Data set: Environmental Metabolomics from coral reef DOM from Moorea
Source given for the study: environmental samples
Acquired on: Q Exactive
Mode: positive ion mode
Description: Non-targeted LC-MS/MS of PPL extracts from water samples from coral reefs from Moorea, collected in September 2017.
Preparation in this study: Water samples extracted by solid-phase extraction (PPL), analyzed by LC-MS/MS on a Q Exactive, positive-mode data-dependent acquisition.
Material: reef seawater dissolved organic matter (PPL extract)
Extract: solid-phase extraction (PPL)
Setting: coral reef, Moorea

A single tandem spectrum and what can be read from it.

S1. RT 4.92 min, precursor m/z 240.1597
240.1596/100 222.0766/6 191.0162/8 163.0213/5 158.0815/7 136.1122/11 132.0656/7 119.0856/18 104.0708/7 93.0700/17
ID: Fragments with one fitting formula: 158.0815 C7H12NO3+, 136.1122 C9H14N+, 132.0656 C5H10NO3+, 119.0856 C9H11+, 104.0708 C4H10NO2+, 93.0700 C7H9+.
